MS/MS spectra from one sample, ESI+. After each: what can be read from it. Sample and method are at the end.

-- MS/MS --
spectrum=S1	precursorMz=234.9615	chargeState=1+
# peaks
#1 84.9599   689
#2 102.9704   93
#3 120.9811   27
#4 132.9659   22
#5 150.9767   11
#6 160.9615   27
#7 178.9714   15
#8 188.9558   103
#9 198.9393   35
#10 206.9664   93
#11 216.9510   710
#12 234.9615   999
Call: Reads as inorganic or metal-containing ion. (p = 0.80). Elutes at 0.2 min.

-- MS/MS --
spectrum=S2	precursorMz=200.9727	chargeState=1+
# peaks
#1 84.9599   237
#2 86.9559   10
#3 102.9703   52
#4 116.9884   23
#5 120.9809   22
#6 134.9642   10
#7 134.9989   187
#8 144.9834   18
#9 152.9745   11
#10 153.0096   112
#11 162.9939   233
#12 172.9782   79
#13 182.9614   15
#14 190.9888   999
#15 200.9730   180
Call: Reads as calcium adduct ion (CaC8H3NO3+). (p = 0.93). Elutes at 0.2 min.

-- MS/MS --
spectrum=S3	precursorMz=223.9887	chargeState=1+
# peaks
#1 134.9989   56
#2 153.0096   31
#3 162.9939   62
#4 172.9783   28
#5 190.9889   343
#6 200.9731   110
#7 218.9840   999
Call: Reads as metal adduct ion. (p = 0.58). Elutes at 0.2 min.

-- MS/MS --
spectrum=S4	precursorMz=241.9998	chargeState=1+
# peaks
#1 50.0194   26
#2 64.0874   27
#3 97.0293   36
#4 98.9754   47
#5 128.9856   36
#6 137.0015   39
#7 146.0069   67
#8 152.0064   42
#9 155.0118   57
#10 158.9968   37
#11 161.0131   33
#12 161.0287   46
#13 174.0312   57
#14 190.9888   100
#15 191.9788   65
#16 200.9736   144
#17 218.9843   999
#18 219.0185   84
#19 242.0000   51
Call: Reads as inorganic or metal-containing ion. (p = 0.80). Elutes at 0.3 min.

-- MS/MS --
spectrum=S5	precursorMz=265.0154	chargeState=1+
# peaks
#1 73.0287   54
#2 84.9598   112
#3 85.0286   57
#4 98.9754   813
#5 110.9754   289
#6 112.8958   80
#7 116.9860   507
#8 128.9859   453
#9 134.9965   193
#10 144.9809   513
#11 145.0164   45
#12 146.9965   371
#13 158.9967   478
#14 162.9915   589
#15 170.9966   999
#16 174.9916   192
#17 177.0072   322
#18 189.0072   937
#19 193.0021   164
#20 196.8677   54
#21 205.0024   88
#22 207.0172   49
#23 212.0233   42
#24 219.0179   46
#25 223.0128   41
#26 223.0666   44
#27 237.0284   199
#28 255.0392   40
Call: Reads as calcium adduct ion (CaC12H10O3Na+). (p = 0.73). Elutes at 0.3 min.

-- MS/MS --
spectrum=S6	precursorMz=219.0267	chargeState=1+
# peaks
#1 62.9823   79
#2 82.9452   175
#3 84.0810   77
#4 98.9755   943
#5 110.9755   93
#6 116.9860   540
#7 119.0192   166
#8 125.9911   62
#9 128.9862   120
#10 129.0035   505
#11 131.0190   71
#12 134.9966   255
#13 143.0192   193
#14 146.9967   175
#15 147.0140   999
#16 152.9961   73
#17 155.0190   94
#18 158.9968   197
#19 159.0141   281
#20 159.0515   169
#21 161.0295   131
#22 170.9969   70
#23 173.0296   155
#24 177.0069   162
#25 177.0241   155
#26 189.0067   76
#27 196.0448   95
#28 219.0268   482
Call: Best ion formula, uncertain: C9H8NaO5+. Another ion of the same compound would help confirm this. Some main peaks are unassigned, so the spectrum may be mixed. Elutes at 0.3 min.

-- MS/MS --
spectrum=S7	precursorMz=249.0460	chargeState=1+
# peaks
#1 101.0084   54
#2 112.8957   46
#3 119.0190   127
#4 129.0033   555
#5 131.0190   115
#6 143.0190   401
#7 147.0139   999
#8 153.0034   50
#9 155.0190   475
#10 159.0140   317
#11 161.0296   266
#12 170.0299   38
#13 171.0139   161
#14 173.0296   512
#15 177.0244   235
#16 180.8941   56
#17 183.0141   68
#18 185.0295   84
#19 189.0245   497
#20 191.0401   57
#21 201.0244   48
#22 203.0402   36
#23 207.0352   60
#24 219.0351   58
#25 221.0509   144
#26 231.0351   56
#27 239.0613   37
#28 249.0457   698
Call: Losses from the precursor: CO to 221.0509, C2H4O2 to 189.0245. Elutes at 0.3 min.

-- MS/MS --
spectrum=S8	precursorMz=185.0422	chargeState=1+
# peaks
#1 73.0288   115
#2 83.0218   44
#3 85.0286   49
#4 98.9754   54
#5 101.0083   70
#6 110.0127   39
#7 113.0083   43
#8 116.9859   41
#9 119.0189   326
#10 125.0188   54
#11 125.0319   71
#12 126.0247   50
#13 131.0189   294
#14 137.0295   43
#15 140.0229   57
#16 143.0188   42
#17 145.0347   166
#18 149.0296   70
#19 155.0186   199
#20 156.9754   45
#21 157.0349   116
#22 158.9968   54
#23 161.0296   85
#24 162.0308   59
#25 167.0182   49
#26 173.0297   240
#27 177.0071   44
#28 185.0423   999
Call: Best ion formula, uncertain: C6H10NaO5+. Another ion of the same compound would help confirm this. Elutes at 0.3 min.

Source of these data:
Source: Homo sapiens
Acquired on: Q Exactive
Sample: method: C18 reverse phase, positive ESI, Q Exactive; extract: ethanol-water (1:1); material: skin swab; treatment: bacteriophage therapy with antibiotics; time: day 20; clinical group: Staphylococcus aureus device infection
Title: Bacteriophage
Keywords: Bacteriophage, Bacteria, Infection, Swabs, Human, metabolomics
